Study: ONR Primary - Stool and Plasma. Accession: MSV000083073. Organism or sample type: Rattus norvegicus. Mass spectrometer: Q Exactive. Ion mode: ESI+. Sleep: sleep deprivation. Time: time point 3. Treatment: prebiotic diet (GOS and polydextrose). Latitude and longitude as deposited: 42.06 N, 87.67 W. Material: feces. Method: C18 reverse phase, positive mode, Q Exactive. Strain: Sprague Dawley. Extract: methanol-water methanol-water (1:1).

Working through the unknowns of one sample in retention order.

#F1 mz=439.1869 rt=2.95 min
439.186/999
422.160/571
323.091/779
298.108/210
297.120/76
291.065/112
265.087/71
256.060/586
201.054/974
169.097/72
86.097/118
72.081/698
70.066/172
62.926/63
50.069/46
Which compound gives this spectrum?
C24H27N2O6+; most likely C24H26N2O6 as [M+H]+. No structure assigned. Confidence 0.85.
Assigned peaks: 439.186: C24H27N2O6+ (precursor) | 422.160: C24H24NO6+ | 323.091: C19H15O5+ | 298.108: C17H16NO4+ | 291.065: C18H11O4+ | 265.087: C17H13O3+ | 256.060: C14H10NO4+ | 201.054: C12H9O3+ | 169.097: C8H13N2O2+ | 86.097: C5H12N+ | 72.081: C4H10N+ | 70.066: C4H8N+

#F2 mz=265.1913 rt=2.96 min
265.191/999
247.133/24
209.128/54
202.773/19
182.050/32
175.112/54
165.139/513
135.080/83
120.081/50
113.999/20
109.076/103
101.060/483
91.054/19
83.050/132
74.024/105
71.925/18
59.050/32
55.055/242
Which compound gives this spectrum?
Tentative composition C15H25N2O2+. Confidence 0.63.
Assigned peaks: 265.191: C15H25N2O2+ (precursor) | 209.128: C11H17N2O2+ | 175.112: C12H15O+ | 165.139: C10H17N2+ | 135.080: C9H11O+ | 120.081: C8H10N+ | 109.076: C6H9N2+ | 101.060: C5H9O2+ | 83.050: C5H7O+ | 74.024: C2H4NO2+ | 59.050: C3H7O+ | 55.055: C4H7+

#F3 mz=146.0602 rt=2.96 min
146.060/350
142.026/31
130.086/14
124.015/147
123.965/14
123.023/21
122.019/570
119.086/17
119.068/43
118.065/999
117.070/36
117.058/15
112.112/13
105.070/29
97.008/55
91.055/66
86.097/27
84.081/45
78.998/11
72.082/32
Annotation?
Tentative composition C9H8NO+. A better scan would help confirm this. Confidence 0.86.
Assigned peaks: 146.060: C9H8NO+ (precursor) | 118.065: C8H8N+ | 91.055: C7H7+

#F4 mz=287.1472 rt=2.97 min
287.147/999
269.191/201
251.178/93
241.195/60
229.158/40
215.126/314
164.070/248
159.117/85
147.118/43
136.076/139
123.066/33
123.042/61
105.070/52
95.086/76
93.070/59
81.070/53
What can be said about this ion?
Tentative composition C12H24NaO6+. A better scan would help confirm this.

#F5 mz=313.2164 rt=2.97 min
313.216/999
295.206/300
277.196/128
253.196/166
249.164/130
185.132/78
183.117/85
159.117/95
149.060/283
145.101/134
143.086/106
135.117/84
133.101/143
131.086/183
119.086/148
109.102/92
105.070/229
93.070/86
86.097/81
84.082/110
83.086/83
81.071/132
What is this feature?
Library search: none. No confident formula. Precursor loses H2O to 295.206, 2 H2O to 277.196, C2H4O2 to 253.196. By mass alone: 159.117 C12H15+, 145.101 C11H13+, 143.086 C11H11+, 135.117 C10H15+, 133.101 C10H13+, 131.086 C10H11+, 119.086 C9H11+, 109.102 C8H13+, 105.070 C8H9+, 93.070 C7H9+, 86.097 C5H12N+, 81.071 C6H9+. Possible markers: 86.097 (leucine or isoleucine immonium).

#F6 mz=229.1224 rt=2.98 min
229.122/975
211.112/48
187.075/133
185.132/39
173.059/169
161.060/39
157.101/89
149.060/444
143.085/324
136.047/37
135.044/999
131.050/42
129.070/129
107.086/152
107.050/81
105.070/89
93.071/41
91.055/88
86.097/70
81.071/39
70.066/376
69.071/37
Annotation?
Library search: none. No confident formula. Precursor loses C3H6 to 187.075, C4H8 to 173.059. By mass alone: 157.101 C12H13+, 143.085 C11H11+, 129.070 C10H9+, 107.086 C8H11+, 107.050 C7H7O+, 105.070 C8H9+, 91.055 C7H7+, 86.097 C5H12N+, 70.066 C4H8N+. Possible markers: 70.066 (proline immonium).

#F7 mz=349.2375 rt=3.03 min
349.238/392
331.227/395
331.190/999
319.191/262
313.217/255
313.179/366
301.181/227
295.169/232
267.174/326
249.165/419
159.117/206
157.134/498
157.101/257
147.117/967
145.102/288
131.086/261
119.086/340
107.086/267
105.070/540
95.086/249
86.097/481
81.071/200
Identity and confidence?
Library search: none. No confident formula. Precursor loses H2O to 331.227, 2 H2O to 313.217. By mass alone: 159.117 C12H15+, 157.134 C8H17N2O+, 157.101 C12H13+, 147.117 C11H15+, 145.102 C11H13+, 131.086 C10H11+, 119.086 C9H11+, 107.086 C8H11+, 105.070 C8H9+, 95.086 C7H11+, 86.097 C5H12N+, 81.071 C6H9+. Possible markers: 86.097 (leucine or isoleucine immonium).

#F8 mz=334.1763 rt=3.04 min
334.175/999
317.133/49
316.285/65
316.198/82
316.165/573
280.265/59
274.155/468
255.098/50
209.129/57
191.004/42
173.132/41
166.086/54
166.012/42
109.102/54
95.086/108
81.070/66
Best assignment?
Tentative composition C17H24N3O4+. Confidence 0.54.
Assigned peaks: 334.175: C17H24N3O4+ (precursor) | 316.165: C17H22N3O3+ | 274.155: C15H20N3O2+ | 209.129: C11H17N2O2+ | 173.132: C13H17+ | 166.086: C9H12NO2+ | 109.102: C8H13+ | 95.086: C7H11+ | 81.070: C6H9+
